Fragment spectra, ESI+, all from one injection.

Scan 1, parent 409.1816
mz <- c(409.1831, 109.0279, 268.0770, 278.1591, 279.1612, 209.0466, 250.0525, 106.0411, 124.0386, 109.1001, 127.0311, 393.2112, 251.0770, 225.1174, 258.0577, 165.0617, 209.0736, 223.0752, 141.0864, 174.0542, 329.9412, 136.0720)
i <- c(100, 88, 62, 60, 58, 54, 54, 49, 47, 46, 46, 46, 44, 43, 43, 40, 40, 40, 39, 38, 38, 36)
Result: Ion formula probably C19H30NaO8+. This ion alone may not settle the call. RT 147 s.

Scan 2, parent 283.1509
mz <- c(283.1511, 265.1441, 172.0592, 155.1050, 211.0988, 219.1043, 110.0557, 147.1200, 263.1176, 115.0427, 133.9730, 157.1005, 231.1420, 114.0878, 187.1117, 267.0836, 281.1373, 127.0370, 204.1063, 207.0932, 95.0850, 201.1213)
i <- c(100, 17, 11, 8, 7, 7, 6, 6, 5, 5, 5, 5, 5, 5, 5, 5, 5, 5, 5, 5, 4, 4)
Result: Ion formula probably C15H23O5+. This scan alone may not settle the call. RT 149 s.

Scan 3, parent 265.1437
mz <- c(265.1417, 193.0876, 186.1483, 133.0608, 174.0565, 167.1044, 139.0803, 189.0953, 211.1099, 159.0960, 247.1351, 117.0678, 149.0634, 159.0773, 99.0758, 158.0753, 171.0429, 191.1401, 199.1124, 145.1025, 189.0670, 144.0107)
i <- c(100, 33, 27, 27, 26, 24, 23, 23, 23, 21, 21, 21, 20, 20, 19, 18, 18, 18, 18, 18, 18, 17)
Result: Ion formula probably C15H21O4+. Some main peaks are unassigned, so the spectrum may be mixed. RT 152 s.

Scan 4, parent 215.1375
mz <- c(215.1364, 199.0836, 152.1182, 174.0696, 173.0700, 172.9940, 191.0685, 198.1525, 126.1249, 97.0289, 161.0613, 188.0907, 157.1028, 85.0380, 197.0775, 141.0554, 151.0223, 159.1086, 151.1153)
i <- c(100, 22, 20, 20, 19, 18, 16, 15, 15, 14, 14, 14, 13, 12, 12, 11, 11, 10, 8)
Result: Ion formula probably C10H19N2O3+. This scan alone may not settle the call. RT 152 s.

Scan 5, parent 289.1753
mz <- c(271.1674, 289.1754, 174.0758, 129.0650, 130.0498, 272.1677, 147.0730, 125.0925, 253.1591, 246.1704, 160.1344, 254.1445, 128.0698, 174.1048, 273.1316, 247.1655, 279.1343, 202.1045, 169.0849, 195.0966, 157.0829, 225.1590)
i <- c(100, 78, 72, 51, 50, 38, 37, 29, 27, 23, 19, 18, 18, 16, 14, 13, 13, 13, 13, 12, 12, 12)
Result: Ion formula probably C13H25N2O5+. RT 154 s.
Chance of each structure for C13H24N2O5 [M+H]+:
  CCCCC(C)(O)CC(=O)NC(CCC(N)=O)C(=O)O: 0.06
  5-amino-2-(3-hydroxyoctanoylamino)-5-oxopentanoic acid, CCCCCC(O)CC(=O)NC(CCC(N)=O)C(=O)O (in silico): 0.05
  NC(=O)CCC(NC(=O)CCCCCCCO)C(=O)O (in silico): 0.03
  none of these: 0.86

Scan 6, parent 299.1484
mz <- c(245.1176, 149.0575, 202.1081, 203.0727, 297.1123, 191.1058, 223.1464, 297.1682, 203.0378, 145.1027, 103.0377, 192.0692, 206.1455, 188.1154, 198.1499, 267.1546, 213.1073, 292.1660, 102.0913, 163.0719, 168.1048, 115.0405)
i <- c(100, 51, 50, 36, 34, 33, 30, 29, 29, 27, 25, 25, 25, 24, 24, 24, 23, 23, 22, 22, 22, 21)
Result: Ion formula probably C15H23O6+. The call may need more than this one scan. Some main peaks are unassigned, so the spectrum may be mixed. RT 155 s.

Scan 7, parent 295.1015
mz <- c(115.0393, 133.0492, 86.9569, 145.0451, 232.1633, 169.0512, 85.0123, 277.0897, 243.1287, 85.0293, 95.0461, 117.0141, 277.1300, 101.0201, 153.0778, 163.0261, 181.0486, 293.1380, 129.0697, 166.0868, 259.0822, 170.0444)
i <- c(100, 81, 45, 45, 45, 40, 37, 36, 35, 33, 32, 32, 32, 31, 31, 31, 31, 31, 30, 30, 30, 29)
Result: Ion formula probably C11H19O9+. Some main peaks are unassigned, so the spectrum may be mixed. RT 155 s.

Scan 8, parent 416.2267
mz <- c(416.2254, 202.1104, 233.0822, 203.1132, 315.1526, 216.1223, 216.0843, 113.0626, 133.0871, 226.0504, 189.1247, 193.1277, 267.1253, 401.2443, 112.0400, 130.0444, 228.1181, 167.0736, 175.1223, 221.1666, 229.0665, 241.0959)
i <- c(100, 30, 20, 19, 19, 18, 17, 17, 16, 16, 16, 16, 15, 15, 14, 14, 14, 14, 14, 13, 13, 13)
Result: Ion formula C20H34NO8+; adduct and structure open. This scan alone may not settle the call. RT 155 s.

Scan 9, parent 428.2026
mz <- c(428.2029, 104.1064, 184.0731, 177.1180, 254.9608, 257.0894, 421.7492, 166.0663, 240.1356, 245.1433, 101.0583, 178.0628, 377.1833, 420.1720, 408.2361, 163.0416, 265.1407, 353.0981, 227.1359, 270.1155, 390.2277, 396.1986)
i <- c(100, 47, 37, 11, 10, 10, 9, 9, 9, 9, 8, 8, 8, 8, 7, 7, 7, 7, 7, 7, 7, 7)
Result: A weak lead: LPC 9:1;O2, C17H34NO9P, [M+H]+. RT 156 s.

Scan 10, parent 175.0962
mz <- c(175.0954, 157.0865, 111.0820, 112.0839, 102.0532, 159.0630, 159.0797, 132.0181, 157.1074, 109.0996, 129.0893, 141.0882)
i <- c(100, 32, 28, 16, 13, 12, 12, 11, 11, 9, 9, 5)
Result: Likely formula C8H14O4 ([M+H]+, ion C8H15O4+). RT 159 s.

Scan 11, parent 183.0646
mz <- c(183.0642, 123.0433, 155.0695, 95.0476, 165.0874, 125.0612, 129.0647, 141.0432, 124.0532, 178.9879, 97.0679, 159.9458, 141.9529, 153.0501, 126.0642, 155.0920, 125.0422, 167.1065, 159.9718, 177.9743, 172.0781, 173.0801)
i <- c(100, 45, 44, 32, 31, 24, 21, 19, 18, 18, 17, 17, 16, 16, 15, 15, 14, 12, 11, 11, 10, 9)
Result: Likely formula C9H10O4 ([M+H]+, ion C9H11O4+). RT 159 s.

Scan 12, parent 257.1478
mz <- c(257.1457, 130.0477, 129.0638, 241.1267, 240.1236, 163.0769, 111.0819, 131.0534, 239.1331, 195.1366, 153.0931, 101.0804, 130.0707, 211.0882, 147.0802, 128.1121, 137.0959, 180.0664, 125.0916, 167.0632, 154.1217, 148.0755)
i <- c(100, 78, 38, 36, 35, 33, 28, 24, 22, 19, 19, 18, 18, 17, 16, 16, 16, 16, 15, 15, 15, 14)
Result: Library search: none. No formula scored well. Precursor loses NH3 to 240.1236. Fragments with one fitting formula: 101.0804 C3H9N4+. RT 160 s.

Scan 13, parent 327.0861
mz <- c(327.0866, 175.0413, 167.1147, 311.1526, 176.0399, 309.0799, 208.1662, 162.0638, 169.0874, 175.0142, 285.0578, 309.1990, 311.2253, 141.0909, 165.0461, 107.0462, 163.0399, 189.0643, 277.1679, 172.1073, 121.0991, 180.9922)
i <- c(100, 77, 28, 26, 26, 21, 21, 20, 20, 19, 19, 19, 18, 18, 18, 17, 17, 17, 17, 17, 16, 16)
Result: Ion formula probably C18H15O6+. This scan alone may not settle the call. Some main peaks are unassigned, so the spectrum may be mixed. RT 160 s.

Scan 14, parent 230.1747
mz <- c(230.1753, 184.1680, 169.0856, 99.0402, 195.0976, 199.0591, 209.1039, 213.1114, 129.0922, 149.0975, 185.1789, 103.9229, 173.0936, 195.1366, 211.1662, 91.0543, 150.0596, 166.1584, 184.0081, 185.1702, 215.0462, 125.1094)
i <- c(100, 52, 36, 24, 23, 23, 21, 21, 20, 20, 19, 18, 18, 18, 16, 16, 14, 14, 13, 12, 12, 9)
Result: Likely formula C12H23NO3 ([M+H]+, ion C12H24NO3+). RT 161 s.

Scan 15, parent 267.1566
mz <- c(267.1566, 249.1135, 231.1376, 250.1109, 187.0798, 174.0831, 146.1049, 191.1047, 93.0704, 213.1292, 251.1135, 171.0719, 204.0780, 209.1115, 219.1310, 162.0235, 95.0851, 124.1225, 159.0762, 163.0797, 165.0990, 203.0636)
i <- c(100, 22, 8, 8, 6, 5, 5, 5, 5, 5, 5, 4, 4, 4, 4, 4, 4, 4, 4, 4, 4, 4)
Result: Ion formula probably C15H23O4+. This scan alone may not settle the call. RT 161 s.

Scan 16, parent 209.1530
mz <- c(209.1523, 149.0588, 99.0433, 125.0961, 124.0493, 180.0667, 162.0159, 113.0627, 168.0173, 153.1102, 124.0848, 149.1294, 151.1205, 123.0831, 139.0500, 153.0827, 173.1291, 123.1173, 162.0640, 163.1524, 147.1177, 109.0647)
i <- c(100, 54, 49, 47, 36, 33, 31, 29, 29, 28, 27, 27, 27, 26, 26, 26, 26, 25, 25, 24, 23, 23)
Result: Ion formula probably C13H21O2+. RT 162 s.

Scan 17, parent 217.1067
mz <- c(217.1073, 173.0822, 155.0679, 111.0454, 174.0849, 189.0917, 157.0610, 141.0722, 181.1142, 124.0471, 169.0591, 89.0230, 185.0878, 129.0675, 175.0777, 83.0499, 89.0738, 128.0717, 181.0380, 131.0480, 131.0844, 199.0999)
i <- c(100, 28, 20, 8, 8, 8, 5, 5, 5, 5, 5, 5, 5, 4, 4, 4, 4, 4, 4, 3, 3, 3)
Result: Ion formula C10H17O5+; adduct and structure open. This scan alone may not settle the call. RT 163 s.

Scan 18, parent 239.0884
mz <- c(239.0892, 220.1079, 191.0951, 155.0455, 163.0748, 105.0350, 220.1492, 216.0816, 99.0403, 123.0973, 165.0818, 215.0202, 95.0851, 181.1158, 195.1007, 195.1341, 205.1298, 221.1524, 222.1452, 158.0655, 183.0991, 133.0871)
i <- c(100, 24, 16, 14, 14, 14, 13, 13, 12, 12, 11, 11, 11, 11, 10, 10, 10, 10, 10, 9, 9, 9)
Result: Ion formula C10H16NaO5+; adduct and structure open. This ion alone may not settle the call. RT 165 s.

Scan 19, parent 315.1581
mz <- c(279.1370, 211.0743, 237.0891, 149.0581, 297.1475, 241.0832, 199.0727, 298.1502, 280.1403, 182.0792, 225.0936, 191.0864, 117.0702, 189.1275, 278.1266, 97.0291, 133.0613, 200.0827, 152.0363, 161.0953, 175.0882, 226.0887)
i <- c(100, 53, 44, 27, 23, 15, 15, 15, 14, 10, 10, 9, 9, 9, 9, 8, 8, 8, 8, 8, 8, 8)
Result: Likely formula C19H22O4 ([M+H]+, ion C19H23O4+). RT 166 s.

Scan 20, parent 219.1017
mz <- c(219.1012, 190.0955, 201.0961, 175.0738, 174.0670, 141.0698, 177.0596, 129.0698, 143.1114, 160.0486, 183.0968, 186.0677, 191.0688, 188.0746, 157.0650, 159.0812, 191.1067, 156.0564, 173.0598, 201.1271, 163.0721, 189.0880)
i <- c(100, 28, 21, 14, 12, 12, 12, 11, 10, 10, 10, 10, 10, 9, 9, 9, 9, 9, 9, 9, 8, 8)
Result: Ion formula probably C13H15O3+. RT 166 s.

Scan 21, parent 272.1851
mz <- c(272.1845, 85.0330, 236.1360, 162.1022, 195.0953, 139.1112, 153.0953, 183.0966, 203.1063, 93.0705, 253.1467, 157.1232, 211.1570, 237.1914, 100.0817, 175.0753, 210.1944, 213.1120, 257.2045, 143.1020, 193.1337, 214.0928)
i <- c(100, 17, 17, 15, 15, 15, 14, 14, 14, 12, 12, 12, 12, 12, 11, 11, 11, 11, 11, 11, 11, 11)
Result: Ion formula probably C14H26NO4+. This scan alone may not settle the call. RT 167 s.

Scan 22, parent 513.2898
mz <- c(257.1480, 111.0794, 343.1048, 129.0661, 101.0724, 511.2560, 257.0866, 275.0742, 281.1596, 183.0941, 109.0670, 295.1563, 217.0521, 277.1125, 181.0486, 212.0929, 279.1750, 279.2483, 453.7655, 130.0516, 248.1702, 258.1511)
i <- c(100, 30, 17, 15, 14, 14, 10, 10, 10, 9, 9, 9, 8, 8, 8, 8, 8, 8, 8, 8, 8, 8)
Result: Ion formula C24H41N4O8+; adduct and structure open. This scan alone may not settle the call. RT 170 s.

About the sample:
Sample origin: Homo sapiens
MS platform: maXis
Study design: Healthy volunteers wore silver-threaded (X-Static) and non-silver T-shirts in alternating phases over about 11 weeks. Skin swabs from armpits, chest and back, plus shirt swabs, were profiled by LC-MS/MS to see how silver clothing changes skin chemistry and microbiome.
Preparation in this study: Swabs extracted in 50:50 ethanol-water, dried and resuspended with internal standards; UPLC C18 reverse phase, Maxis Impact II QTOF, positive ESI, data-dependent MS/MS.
Material: skin swab, armpit
Method: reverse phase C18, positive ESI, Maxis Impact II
Time: Week 12
Clinical group: healthy
Title: Lululemon clothes study
